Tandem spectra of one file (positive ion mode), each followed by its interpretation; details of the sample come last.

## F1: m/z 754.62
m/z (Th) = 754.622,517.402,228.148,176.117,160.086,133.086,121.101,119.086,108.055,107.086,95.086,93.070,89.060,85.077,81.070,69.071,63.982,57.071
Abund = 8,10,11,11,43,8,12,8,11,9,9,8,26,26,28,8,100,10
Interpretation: Low-mass fragments fit 89.060 C4H9O2+, 85.077 C4H9N2+, 81.070 C6H9+. Often a marker: 89.060 (polyethylene glycol unit); isomers are possible. No confident formula. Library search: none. It comes off at 10.5 min.

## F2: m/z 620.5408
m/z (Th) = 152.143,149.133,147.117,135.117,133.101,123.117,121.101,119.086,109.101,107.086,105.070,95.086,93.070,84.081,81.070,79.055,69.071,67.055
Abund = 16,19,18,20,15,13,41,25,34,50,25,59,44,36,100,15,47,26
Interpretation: Low-mass fragments fit 107.086 C8H11+, 95.086 C7H11+, 81.070 C6H9+. No confident formula. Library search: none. It comes off at 10.5 min.

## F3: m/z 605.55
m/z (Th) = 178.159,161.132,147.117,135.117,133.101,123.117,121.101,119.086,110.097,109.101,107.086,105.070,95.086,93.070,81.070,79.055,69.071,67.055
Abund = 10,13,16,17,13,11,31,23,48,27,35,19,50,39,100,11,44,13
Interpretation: Low-mass fragments fit 110.097 C7H12N+, 95.086 C7H11+, 81.070 C6H9+. No confident formula. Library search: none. It comes off at 10.6 min.

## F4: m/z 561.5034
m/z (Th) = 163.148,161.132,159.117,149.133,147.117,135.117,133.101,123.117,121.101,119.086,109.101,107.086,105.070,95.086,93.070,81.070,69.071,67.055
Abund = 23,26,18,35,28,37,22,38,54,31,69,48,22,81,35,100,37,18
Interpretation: Low-mass fragments fit 109.101 C8H13+, 95.086 C7H11+, 81.070 C6H9+. No confident formula. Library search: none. It comes off at 10.6 min.

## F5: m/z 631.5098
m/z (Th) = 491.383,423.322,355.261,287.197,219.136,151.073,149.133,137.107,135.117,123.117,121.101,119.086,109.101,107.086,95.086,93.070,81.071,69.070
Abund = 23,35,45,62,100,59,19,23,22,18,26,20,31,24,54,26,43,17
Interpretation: Low-mass fragments fit 109.101 C8H13+, 95.086 C7H11+, 81.071 C6H9+. No confident formula. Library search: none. It comes off at 10.6 min.

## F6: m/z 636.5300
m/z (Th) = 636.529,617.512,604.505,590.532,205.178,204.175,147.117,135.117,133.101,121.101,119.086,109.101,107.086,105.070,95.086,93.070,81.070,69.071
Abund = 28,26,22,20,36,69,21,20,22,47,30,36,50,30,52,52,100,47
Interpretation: Low-mass fragments fit 95.086 C7H11+, 93.070 C7H9+, 81.070 C6H9+. No confident formula. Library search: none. It comes off at 10.6 min.

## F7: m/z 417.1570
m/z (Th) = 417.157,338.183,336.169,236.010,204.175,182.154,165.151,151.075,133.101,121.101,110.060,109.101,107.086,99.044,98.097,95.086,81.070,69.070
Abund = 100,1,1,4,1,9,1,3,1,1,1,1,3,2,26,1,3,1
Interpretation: Low-mass fragments fit 107.086 C8H11+, 98.097 C6H12N+, 81.070 C6H9+. No confident formula. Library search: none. It comes off at 10.6 min.

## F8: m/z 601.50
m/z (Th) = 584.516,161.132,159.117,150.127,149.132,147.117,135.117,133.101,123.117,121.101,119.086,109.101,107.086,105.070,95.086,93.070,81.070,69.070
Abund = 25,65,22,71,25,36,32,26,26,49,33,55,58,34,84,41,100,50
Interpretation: Low-mass fragments fit 150.127 C10H16N+, 95.086 C7H11+, 81.070 C6H9+. No confident formula. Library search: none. It comes off at 10.6 min.

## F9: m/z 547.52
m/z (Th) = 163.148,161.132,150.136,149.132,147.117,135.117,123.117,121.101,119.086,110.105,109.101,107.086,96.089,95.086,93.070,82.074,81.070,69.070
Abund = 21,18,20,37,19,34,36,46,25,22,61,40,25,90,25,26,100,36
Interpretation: Low-mass fragments fit 109.101 C8H13+, 95.086 C7H11+, 81.070 C6H9+. No confident formula. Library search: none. It comes off at 10.6 min.

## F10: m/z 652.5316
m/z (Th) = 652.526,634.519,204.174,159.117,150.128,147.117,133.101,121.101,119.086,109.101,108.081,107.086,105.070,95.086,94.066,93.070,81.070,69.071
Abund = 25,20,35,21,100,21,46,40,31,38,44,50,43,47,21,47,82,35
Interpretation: Low-mass fragments fit 150.128 C10H16N+, 107.086 C8H11+, 81.070 C6H9+. No confident formula. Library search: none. It comes off at 10.6 min.

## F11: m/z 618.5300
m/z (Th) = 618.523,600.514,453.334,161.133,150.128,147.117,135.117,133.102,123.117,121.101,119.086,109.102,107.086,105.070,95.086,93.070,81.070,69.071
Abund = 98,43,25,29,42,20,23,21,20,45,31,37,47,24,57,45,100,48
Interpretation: Low-mass fragments fit 107.086 C8H11+, 95.086 C7H11+, 81.070 C6H9+. No confident formula. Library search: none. It comes off at 10.6 min.

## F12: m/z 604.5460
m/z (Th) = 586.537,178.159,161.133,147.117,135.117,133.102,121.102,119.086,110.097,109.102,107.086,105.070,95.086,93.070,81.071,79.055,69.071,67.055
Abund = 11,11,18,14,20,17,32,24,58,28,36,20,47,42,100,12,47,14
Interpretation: Low-mass fragments fit 110.097 C7H12N+, 95.086 C7H11+, 81.071 C6H9+. No confident formula. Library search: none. It comes off at 10.6 min.

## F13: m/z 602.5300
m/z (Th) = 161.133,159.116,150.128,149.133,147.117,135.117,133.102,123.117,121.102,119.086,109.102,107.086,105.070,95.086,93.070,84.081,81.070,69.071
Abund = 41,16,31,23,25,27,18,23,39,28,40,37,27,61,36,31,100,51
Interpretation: Low-mass fragments fit 161.133 C12H17+, 95.086 C7H11+, 81.070 C6H9+. No confident formula. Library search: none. It comes off at 10.6 min.

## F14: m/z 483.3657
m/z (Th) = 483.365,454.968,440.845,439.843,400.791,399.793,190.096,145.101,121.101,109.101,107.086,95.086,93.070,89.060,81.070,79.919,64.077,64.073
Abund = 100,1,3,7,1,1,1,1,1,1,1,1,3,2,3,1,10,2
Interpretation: Low-mass fragments fit 93.070 C7H9+, 89.060 C4H9O2+, 81.070 C6H9+. Often a marker: 89.060 (polyethylene glycol unit); isomers are possible. No confident formula. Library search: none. It comes off at 10.7 min.

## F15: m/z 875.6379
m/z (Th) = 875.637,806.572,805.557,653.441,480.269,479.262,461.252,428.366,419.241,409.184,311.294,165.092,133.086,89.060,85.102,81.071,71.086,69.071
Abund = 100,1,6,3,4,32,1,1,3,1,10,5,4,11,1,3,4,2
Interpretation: Low-mass fragments fit 165.092 C10H13O2+, 89.060 C4H9O2+, 71.086 C5H11+. Often a marker: 89.060 (polyethylene glycol unit); isomers are possible. No confident formula. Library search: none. It comes off at 10.8 min.

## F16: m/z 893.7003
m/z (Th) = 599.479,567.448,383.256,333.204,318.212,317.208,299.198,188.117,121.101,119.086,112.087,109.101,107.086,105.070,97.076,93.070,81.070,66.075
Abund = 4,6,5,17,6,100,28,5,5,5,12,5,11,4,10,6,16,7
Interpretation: Low-mass fragments fit 112.087 C5H10N3+, 107.086 C8H11+, 81.070 C6H9+. No confident formula. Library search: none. It comes off at 11.0 min.

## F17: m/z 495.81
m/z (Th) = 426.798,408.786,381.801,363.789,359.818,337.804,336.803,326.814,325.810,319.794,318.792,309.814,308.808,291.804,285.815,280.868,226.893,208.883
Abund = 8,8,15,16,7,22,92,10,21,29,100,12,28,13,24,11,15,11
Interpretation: Likely inorganic or metal-containing ion. (p = 0.80). It comes off at 11.0 min.

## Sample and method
Species: Euphorbiaceae
Instrument: Q-Exactive Plus
Study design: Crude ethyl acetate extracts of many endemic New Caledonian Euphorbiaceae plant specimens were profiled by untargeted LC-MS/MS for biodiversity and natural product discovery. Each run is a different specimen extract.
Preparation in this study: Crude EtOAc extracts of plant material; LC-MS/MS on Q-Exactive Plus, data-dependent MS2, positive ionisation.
Extract: ethyl acetate
Material: plant crude extract
Setting: New Caledonia
Method: Q-Exactive Plus, ddMS2, positive mode
Data set: New Caledonian Euphorbiaceae part2
Accession: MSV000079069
